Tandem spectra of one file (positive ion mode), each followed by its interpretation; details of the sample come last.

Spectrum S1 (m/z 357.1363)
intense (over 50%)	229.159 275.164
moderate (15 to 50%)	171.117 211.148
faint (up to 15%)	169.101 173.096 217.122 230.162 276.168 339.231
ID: Ranked ion formulas (unconfirmed): C17H25O6S+ (84% of fragment height). Top candidate: [M+H]+ of C17H24O6S. If C17H25O6S+: main product ions: 275.164 C17H23O3+, 229.159 C16H21O+, 217.122 C14H17O2+, 211.148 C16H19+, 173.096 C12H13O+, 171.117 C13H15+, 169.101 C13H13+. Elutes at 3.6 min.

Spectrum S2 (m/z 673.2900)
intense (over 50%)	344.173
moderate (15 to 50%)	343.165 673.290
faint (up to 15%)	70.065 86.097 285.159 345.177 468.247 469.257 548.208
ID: Ranked ion formulas (unconfirmed): C41H41N2O7+ (100% of fragment height). Elutes at 3.4 min.

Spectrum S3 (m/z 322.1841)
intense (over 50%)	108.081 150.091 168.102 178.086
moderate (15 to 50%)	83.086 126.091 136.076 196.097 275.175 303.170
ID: Tentative composition C17H25N2O4+. What was isolated is the M+1 isotope of that ion. Elutes at 3.6 min.

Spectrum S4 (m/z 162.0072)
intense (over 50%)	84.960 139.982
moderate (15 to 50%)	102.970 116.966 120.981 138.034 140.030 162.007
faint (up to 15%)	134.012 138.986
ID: Reads as inorganic or metal-containing ion. Elutes at 3.6 min.

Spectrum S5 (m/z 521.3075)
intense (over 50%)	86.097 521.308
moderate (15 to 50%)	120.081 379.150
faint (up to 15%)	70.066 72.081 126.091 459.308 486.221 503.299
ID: Low-mass fragments fit 126.091 C7H12NO+, 120.081 C8H10N+, 86.097 C5H12N+, 72.081 C4H10N+, 70.066 C4H8N+. Possible markers: 120.081 (phenylalanine immonium), 86.097 (leucine or isoleucine immonium). Elutes at 3.5 min.

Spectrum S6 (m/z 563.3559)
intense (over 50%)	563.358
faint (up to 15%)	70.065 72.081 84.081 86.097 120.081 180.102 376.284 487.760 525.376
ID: Low-mass fragments fit 120.081 C8H10N+, 86.097 C5H12N+, 84.081 C5H10N+, 72.081 C4H10N+, 70.065 C4H8N+. Possible markers: 120.081 (phenylalanine immonium), 86.097 (leucine or isoleucine immonium), 84.081 (lysine or pipecolate immonium). Elutes at 3.6 min.

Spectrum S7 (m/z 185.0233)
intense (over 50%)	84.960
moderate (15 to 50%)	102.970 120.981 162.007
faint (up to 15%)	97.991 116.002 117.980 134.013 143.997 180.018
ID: Reads as calcium adduct ion (CaC5H9N2O3+). Elutes at 3.6 min.

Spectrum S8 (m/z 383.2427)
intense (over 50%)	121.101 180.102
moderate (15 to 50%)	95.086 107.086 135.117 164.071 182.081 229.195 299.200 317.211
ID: The ion is C21H35O6+. Another ion of the same compound would help confirm this. Elutes at 3.4 min.
Peak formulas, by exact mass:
- 317.211 C20H29O3+ loss of CH6O3
- 299.200 C20H27O2+ loss of CH8O4
- 229.195 C17H25+
- 135.117 C10H15+
- 121.101 C9H13+
- 107.086 C8H11+
- 95.086 C7H11+

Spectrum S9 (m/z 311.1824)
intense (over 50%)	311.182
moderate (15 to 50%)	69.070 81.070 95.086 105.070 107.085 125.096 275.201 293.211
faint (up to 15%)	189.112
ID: Tentative composition C15H28NaO5+. Elutes at 3.4 min.
Peak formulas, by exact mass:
- 311.182 C15H28NaO5+ precursor
- 189.112 C9H17O4+
- 125.096 C8H13O+
- 107.085 C8H11+
- 105.070 C8H9+
- 95.086 C7H11+
- 81.070 C6H9+
- 69.070 C5H9+

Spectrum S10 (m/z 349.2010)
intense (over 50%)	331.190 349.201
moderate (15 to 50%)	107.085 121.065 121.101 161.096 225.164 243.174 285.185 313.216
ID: C20H29O5+; most likely C20H28O5 as [M+H]+. No structure assigned. Elutes at 3.5 min.
Peak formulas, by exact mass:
- 349.201 C20H29O5+ precursor
- 331.190 C20H27O4+ loss of H2O
- 285.185 C19H25O2+ loss of CH2O2 + H2O
- 243.174 C17H23O+
- 225.164 C17H21+
- 161.096 C11H13O+
- 121.101 C9H13+
- 121.065 C8H9O+
- 107.085 C8H11+

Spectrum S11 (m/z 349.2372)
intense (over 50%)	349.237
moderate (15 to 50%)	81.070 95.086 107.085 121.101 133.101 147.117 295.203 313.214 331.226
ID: The ion is C21H33O4+. Elutes at 3.6 min.
Peak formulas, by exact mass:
- 349.237 C21H33O4+ precursor
- 331.226 C21H31O3+ loss of H2O
- 147.117 C11H15+
- 133.101 C10H13+
- 121.101 C9H13+
- 107.085 C8H11+
- 95.086 C7H11+
- 81.070 C6H9+

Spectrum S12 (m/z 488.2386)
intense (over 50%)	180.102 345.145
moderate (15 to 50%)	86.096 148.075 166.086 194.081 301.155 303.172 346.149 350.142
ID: Tentative composition C25H34N3O7+. A better scan would help confirm this. Elutes at 3.6 min.
Peak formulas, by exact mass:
- 345.145 C18H21N2O5+
- 303.172 C20H21N3+•
- 301.155 C17H21N2O3+
- 194.081 C10H12NO3+
- 180.102 C10H14NO2+
- 166.086 C9H12NO2+
- 148.075 C9H10NO+
- 86.096 C5H12N+

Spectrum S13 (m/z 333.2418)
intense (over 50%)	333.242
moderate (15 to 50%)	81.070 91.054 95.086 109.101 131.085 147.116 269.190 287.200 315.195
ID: Precursor loses C2H6O to 287.200. Low-mass fragments fit 147.116 C11H15+, 131.085 C10H11+, 109.101 C8H13+, 95.086 C7H11+, 91.054 C7H7+, 81.070 C6H9+. Possible markers: 91.054 (benzyl or tropylium). Elutes at 3.4 min.

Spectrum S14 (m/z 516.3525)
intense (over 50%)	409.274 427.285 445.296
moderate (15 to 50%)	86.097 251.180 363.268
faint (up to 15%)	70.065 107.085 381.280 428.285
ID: C27H50NO8+; most likely C27H46O8 as [M+NH4]+. No structure assigned. Elutes at 3.5 min.
Peak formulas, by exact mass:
- 445.296 C27H41O5+ loss of H9NO3
- 427.285 C27H39O4+ loss of H11NO4
- 381.280 C26H37O2+
- 251.180 C19H23+
- 107.085 C8H11+

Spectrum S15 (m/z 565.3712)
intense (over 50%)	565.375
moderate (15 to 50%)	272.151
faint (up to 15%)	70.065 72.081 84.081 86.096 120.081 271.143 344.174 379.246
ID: Low-mass fragments fit 120.081 C8H10N+, 86.096 C5H12N+, 84.081 C5H10N+, 72.081 C4H10N+, 70.065 C4H8N+. Possible markers: 120.081 (phenylalanine immonium), 86.096 (leucine or isoleucine immonium), 84.081 (lysine or pipecolate immonium). Elutes at 3.5 min.

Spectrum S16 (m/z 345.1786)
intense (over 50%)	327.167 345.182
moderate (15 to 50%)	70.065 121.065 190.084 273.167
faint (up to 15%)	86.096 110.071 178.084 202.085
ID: Precursor loses H2O to 327.167. Low-mass fragments fit 121.065 C8H9O+, 110.071 C5H8N3+, 86.096 C5H12N+, 70.065 C4H8N+. Possible markers: 70.065 (proline immonium). Elutes at 3.4 min.

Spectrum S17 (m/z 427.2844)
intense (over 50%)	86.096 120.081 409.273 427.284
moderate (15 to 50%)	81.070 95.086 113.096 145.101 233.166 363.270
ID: Precursor loses H2O to 409.273, CH2O2 + H2O to 363.270. Low-mass fragments fit 145.101 C11H13+, 120.081 C8H10N+, 113.096 C7H13O+, 95.086 C7H11+, 86.096 C5H12N+, 81.070 C6H9+. Possible markers: 120.081 (phenylalanine immonium), 86.096 (leucine or isoleucine immonium). Elutes at 3.5 min.

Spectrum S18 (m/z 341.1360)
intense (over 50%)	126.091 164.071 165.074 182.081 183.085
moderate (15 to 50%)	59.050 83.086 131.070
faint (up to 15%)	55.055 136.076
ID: Low-mass fragments fit 136.076 C8H10NO+, 131.070 C6H11O3+, 83.086 C6H11+, 59.050 C3H7O+, 55.055 C4H7+. Elutes at 3.4 min.

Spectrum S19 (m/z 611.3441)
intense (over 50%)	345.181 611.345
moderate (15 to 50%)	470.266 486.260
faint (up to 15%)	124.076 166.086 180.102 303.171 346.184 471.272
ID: C33H47N4O7+; most likely C33H46N4O7 as [M+H]+. No structure assigned. Likely class: Tetrapyrroles and derivatives. Elutes at 3.5 min.
Structure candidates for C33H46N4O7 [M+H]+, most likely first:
- CCC1C(C=C2NC(Cc3[nH]c(CC4NC(=O)C(C(C)O)=C4C)c(C)c3CCC(=O)O)=C(CCC(=O)O)C2C)NC(=O)C1C: 0.09
- CCC1C(CC2=NC(Cc3[nH]c(CC4NC(=O)C(CCO)=C4C)c(C)c3CCC(=O)O)C(CCC(=O)O)=C2C)NC(=O)C1C (in silico): 0.07
- CCC1=C(C)C(Cc2[nH]c(Cc3[nH]c(CC4NC(=O)C(C)C4CCO)c(C)c3CCC(=O)O)c(CCC(=O)O)c2C)NC1=O (in silico): 0.04
- none of these: 0.80
Peak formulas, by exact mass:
- 611.345 C33H47N4O7+ precursor
- 486.260 C26H36N3O6+
- 470.266 C26H36N3O5+
- 345.181 C19H25N2O4+
- 303.171 C17H23N2O3+
- 180.102 C10H14NO2+
- 166.086 C9H12NO2+
- 124.076 C7H10NO+

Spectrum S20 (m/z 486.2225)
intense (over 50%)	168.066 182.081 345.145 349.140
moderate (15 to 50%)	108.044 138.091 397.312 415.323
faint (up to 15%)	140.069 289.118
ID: Low-mass fragments fit 168.066 C8H10NO3+, 138.091 C8H12NO+, 108.044 C6H6NO+. Elutes at 3.6 min.

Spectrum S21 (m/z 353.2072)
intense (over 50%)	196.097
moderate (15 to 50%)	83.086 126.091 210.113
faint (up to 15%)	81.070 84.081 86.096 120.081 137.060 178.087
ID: Tentative composition C18H29N2O5+. Elutes at 3.4 min.
Peak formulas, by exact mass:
- 210.113 C11H16NO3+
- 196.097 C10H14NO3+
- 178.087 C10H12NO2+
- 137.060 C8H9O2+
- 126.091 C7H12NO+
- 120.081 C8H10N+
- 86.096 C5H12N+
- 84.081 C5H10N+
- 83.086 C6H11+
- 81.070 C6H9+

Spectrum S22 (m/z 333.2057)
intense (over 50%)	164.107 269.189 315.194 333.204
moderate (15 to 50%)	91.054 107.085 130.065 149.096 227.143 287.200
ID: Precursor loses CH2O2 to 287.200, CH2O2 + H2O to 269.189. Low-mass fragments fit 130.065 C9H8N+, 107.085 C8H11+, 91.054 C7H7+. Possible markers: 130.065 (indole methylene), 91.054 (benzyl or tropylium). Elutes at 3.5 min.

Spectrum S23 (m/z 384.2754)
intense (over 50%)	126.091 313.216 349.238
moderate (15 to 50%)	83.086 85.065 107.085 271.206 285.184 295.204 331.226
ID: Tentative composition C21H38NO5+. The call may need more than this one scan. Elutes at 3.6 min.
Peak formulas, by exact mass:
- 349.238 C21H33O4+ loss of H2O + NH3
- 331.226 C21H31O3+ loss of 2 H2O + NH3
- 313.216 C21H29O2+ loss of H9NO3
- 295.204 C21H27O+ loss of H11NO4
- 285.184 C19H25O2+ loss of C2H13NO3
- 271.206 C19H27O+
- 107.085 C8H11+
- 85.065 C5H9O+
- 83.086 C6H11+

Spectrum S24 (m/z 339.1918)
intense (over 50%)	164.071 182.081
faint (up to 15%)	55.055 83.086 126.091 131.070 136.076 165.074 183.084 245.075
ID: Tentative composition C20H28NaO3+. Another ion of the same compound would help confirm this. Much of the strong signal is not assigned to this ion. Elutes at 3.4 min.

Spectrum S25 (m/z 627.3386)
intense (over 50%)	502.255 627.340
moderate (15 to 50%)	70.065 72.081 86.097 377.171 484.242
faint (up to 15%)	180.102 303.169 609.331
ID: C33H47N4O8+; most likely C33H46N4O8 as [M+H]+. No structure assigned. Likely class: Tetrapyrroles and derivatives. A better scan would help confirm this. Elutes at 3.5 min.
Peak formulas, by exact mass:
- 627.340 C33H47N4O8+ precursor
- 609.331 C33H45N4O7+ loss of H2O
- 502.255 C26H36N3O7+
- 484.242 C26H34N3O6+
- 377.171 C19H25N2O6+
- 303.169 C17H23N2O3+
- 180.102 C10H14NO2+
- 86.097 C5H12N+
- 72.081 C4H10N+
- 70.065 C4H8N+

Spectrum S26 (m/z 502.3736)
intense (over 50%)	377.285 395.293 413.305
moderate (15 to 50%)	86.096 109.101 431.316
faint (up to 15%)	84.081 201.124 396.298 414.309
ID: The ion is C27H52NO7+. Elutes at 3.4 min.

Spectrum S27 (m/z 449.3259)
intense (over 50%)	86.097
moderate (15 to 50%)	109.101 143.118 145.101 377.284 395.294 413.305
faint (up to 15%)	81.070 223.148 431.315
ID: Precursor loses H2O to 431.315, 2 H2O to 413.305, 3 H2O to 395.294. Low-mass fragments fit 145.101 C11H13+, 109.101 C8H13+, 86.097 C5H12N+, 81.070 C6H9+. Possible markers: 86.097 (leucine or isoleucine immonium). Elutes at 3.4 min.

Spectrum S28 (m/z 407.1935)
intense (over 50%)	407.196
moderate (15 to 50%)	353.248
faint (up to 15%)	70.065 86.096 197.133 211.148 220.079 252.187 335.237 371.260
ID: Tentative composition C22H28N2NaO4+. Another ion of the same compound would help confirm this. Elutes at 3.5 min.

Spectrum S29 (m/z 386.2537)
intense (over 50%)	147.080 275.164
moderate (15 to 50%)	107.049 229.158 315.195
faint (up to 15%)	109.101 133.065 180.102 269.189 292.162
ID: Tentative composition C20H36NO6+. Another ion of the same compound would help confirm this. Elutes at 3.5 min.
Peak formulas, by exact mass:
- 315.195 C20H27O3+ loss of H9NO3
- 275.164 C17H23O3+
- 269.189 C19H25O+
- 180.102 C10H14NO2+
- 147.080 C10H11O+
- 133.065 C9H9O+
- 109.101 C8H13+
- 107.049 C7H7O+

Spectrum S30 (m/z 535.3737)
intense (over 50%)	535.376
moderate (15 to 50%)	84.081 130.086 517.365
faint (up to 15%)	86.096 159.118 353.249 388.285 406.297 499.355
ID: C30H51N2O6+; most likely C30H50N2O6 as [M+H]+. No structure assigned. A better scan would help confirm this. Elutes at 3.7 min.
Peak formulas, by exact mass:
- 535.376 C30H51N2O6+ precursor
- 517.365 C30H49N2O5+ loss of H2O
- 499.355 C30H47N2O4+ loss of 2 H2O
- 388.285 C24H38NO3+
- 159.118 C12H15+
- 130.086 C6H12NO2+
- 86.096 C5H12N+
- 84.081 C5H10N+

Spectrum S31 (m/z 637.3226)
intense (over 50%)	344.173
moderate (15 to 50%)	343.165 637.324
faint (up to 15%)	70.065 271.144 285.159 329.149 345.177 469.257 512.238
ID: C34H45N4O8+; most likely C17H22N2O4 as [2M+H]+. No structure assigned. Another ion of the same compound would help confirm this. Elutes at 3.6 min.
Peak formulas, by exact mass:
- 637.324 C34H45N4O8+ precursor
- 512.238 C27H34N3O7+
- 344.173 C19H24N2O4+•
- 343.165 C19H23N2O4+
- 271.144 C16H19N2O2+

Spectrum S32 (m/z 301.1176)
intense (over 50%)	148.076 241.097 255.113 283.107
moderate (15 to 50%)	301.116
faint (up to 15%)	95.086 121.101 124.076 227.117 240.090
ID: Tentative composition C16H17N2O4+. A better scan would help confirm this. Elutes at 3.6 min.
Peak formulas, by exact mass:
- 301.116 C16H17N2O4+ precursor
- 283.107 C16H15N2O3+ loss of H2O
- 255.113 C15H15N2O2+ loss of CH2O2
- 241.097 C14H13N2O2+ loss of C2H4O2
- 227.117 C14H15N2O+ loss of C2H2O3
- 148.076 C9H10NO+
- 124.076 C7H10NO+
- 121.101 C9H13+
- 95.086 C7H11+

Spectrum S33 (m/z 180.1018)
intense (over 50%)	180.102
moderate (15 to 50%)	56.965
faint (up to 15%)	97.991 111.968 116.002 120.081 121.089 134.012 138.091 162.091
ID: The ion is C10H14NO2+. Elutes at 3.6 min.

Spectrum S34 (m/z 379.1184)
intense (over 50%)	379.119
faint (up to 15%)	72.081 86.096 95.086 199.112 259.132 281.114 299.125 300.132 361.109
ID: Tentative composition C17H24NaO6S+. Elutes at 3.5 min.
Peak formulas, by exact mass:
- 379.119 C17H24NaO6S+ precursor
- 361.109 C17H22NaO5S+ loss of H2O
- 299.125 C16H20NaO4+ loss of CH4O2S
- 259.132 C16H19O3+
- 95.086 C7H11+

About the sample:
Source: Rattus norvegicus
MS platform: maXis
Method: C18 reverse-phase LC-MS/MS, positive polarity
Material: feces
Project: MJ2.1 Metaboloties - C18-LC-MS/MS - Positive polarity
